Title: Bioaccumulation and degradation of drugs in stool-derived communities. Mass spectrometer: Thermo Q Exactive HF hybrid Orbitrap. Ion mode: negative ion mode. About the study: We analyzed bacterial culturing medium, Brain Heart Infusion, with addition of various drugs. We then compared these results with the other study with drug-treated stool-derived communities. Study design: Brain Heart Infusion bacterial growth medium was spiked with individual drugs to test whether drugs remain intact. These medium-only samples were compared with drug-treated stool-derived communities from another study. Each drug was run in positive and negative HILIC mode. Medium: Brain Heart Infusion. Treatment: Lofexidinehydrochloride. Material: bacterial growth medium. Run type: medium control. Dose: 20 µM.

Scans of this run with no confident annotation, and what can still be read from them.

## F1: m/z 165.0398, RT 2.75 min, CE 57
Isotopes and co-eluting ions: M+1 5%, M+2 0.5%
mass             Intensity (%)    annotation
75.008           100              C2H3O3- loss of C3H6O3
165.040          79               C5H9O6- precursor
129.019          14               C5H5O4- loss of 2 H2O
59.013           11               C2H3O2- acetate or sugar cross-ring ion
147.029          10               C5H7O5- loss of H2O
72.992           8                C2HO3- loss of C3H8O3
71.013           5                C3H3O2- loss of C2H6O4
87.008           5                C3H3O3- loss of C2H6O3
89.023           4
85.028           3
99.008           2
Annotation?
[M-H]- of C5H10O6, probably Xylonic acid, O=C(O)C(O)C(O)C(O)CO. Class: Organooxygen compounds. Confidence 0.78.
Ranked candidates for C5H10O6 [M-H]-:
Xylonic acid, O=C(O)C(O)C(O)C(O)CO, p=0.78
other, p=0.22

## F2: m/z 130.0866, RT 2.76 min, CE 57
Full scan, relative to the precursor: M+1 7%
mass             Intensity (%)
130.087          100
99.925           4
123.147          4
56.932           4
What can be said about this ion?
Tentative composition C6H12NO2-.

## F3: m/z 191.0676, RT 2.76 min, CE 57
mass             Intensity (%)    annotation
111.008          100              C5H3O3- loss of CH8N2O2
87.008           48               C3H3O3-
85.029           27               C4H5O2-
57.034           7                C3H5O-
129.019          5                C5H5O4- loss of CH6N2O
67.018           2
What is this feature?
Tentative composition C6H11N2O5-. Confidence 0.80. The spectrum may be mixed.

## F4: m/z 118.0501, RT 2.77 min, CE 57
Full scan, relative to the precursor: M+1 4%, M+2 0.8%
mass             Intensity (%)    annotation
74.024           100              C2H4NO2- loss of C2H4O
72.008           58               C2H2NO2- loss of C2H6O
118.050          30               C4H8NO3- precursor
100.925          15
72.004           8
58.892           5
What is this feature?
Tentative composition C4H8NO3-. Confidence 0.68.
Ranked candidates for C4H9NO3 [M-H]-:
threonine, CC(O)C(N)C(=O)O, p=0.11
2,3-dihydroxybutanamide, CC(O)C(O)C(N)=O, p=0.06
other, p=0.83

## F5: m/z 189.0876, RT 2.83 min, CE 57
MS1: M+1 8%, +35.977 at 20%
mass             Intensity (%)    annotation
145.061          100              C5H9N2O3- loss of C2H4O
101.071          35               C4H9N2O- loss of C3H4O3
189.088          19               C7H13N2O4- precursor
74.024           17               C2H4NO2-
97.040           6                C4H5N2O- loss of C3H8O3
Which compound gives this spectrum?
Tentatively alanyl-threonine, CC(N)C(=O)NC(C(=O)O)C(C)O or a related isomer (C7H14N2O4, [M-H]-). Class: Carboxylic acids and derivatives. Confidence 0.68.
Ranked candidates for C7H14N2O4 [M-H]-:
alanyl-threonine, CC(N)C(=O)NC(C(=O)O)C(C)O, p=0.68
other, p=0.32

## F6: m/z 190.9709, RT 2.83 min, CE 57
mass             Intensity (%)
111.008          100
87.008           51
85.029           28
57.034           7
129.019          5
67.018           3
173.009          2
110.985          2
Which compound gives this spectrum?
Unassigned. The spectrum may be mixed.

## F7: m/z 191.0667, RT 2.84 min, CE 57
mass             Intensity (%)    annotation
111.008          100              C5H3O3- loss of CH8N2O2
87.008           49               C3H3O3-
85.029           27               C4H5O2-
57.034           7                C3H5O-
129.019          6                C5H5O4- loss of CH6N2O
110.986          2
Which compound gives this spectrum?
Tentative composition C6H11N2O5-. Confidence 0.80. The spectrum may be mixed.

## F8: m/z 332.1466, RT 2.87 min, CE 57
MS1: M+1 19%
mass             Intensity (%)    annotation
332.146          100              C13H22N3O7- precursor
104.034          74               C3H6NO3-
270.146          70               C12H20N3O4- loss of CH2O3
128.035          55               C5H6NO3-
314.137          37               C13H20N3O6- loss of H2O
116.071          30               C5H10NO2-
153.067          30               C7H9N2O2-
93.973           23
What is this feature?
[M-H]- of C13H23N3O7; probably Val-Glu-Ser, CC(C)C(N)C(=O)NC(CCC(=O)O)C(=O)NC(CO)C(=O)O or a near isomer. Confidence 0.70.
Ranked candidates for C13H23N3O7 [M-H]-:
Val-Glu-Ser, CC(C)C(N)C(=O)NC(CCC(=O)O)C(=O)NC(CO)C(=O)O, p=0.70
other, p=0.30

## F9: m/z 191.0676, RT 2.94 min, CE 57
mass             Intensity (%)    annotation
111.008          100              C5H3O3- loss of CH8N2O2
87.008           54               C3H3O3-
85.029           28               C4H5O2-
57.034           6                C3H5O-
129.018          6                C5H5O4- loss of CH6N2O
67.018           3
173.008          2
What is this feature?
Tentative composition C6H11N2O5-. Confidence 0.80. The spectrum may be mixed.

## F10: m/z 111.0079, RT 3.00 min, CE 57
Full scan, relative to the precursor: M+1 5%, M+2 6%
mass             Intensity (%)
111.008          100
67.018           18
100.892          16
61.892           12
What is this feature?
Ion C5H3O3-, likely [M-H]- of C5H4O3; structure open.

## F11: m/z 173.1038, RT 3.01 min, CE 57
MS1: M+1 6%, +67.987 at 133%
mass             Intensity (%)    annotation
131.082          100              C5H11N2O2- loss of CH2N2
111.008          34
173.104          7                C6H13N4O2- precursor
85.029           5                C4H5O2- loss of C2H8N4
156.077          4
133.894          2
54.999           2
Best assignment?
[M-H]- of C6H14N4O2; best candidate, uncertain: Arginine, NC(N)=NCCCC(N)C(=O)O. Class: Carboxylic acids and derivatives. Confidence 0.66.
Ranked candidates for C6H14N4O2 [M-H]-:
Arginine, NC(N)=NCCCC(N)C(=O)O, p=0.66
other, p=0.34

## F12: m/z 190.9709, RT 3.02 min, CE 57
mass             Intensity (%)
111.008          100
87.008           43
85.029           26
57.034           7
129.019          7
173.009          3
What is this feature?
Unknown. The spectrum may be mixed.

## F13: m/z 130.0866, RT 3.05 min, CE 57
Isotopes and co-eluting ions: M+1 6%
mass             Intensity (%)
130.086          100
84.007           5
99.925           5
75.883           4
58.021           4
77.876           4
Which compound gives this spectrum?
Tentative composition C6H12NO2-.

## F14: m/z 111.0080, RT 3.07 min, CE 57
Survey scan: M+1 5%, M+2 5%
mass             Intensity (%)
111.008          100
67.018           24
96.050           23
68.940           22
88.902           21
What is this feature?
Ion C5H3O3-, likely [M-H]- of C5H4O3; structure open.

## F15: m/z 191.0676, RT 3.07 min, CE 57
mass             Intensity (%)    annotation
111.008          100              C5H3O3- loss of CH8N2O2
87.008           44               C3H3O3-
85.029           26               C4H5O2-
129.019          6                C5H5O4- loss of CH6N2O
57.034           4                C3H5O-
173.009          2
What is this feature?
Tentative composition C6H11N2O5-. Confidence 0.80. The spectrum may be mixed.
